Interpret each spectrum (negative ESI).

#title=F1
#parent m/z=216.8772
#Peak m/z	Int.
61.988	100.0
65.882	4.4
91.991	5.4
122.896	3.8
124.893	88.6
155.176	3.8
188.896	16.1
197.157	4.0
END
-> Reads as inorganic or metal-containing ion. It comes off at 1398 s. Energy setting: 53.

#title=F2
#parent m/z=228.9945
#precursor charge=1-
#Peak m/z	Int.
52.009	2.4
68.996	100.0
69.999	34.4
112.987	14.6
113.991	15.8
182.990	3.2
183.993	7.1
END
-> Ion formula probably C4H3F6O4-. This scan alone may not settle the call. It comes off at 1774 s. Energy setting: 53.
Fragment ions: 68.996 = CF3-

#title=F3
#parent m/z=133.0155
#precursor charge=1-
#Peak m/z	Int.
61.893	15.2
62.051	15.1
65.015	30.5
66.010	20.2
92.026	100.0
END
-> Ion formula probably C5HN4O-. Much of the strong signal is not assigned to this ion. The spectrum may be mixed. It comes off at 1784 s. Energy setting: 53.

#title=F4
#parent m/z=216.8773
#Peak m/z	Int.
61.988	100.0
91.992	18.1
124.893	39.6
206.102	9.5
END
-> Reads as inorganic or metal-containing ion. It comes off at 1784 s. Energy setting: 53.

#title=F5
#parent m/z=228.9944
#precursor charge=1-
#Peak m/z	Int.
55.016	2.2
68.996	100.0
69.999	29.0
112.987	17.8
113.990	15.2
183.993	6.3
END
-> The ion is C4H3F6O4-. This scan alone may not settle the call. It comes off at 1796 s. Energy setting: 53.
Fragment ions: 68.996 = CF3-

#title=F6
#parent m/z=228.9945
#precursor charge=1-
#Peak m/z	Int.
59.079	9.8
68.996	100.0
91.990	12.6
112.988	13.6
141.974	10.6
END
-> Ion formula probably C4H3F6O4-. It comes off at 1812 s. Energy setting: 53.
Fragment ions: 68.996 = CF3-

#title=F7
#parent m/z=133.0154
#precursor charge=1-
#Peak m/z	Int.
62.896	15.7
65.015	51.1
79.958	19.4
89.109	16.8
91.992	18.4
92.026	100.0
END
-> Ion formula probably C5HN4O-. Much of the strong signal is not assigned to this ion. The spectrum may be mixed. It comes off at 1835 s. Energy setting: 53.

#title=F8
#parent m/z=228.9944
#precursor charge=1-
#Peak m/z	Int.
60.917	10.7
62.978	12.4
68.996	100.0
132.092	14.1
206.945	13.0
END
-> The ion is C4H3F6O4-. Likely class: Organooxygen compounds. This scan alone may not settle the call. It comes off at 1916 s. Energy setting: 53.
Fragment ions: 68.996 = CF3-

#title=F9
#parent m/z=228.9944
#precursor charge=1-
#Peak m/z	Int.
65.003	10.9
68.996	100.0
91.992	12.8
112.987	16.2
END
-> The ion is C4H3F6O4-. This scan alone may not settle the call. It comes off at 1942 s. Energy setting: 53.
Fragment ions: 68.996 = CF3-; 65.003 = C4HO-

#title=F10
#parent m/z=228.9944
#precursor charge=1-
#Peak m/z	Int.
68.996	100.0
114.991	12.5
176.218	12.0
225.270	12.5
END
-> The ion is C4H3F6O4-. This scan alone may not settle the call. It comes off at 1968 s. Energy setting: 53.
Fragment ions: 68.996 = CF3-

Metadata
Species: Mus musculus
Mass spectrometer: Thermo Q Exactive Orbitrap
Preparation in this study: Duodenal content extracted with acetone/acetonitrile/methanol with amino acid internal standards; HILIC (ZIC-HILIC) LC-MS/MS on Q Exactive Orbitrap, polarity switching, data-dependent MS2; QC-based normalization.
Dose: 3 µg per mouse
Time: 4 h after injection
Treatment: intracerebroventricular leptin
Material: duodenum intestinal content
This injection: sample source: Intestinal content
Dataset: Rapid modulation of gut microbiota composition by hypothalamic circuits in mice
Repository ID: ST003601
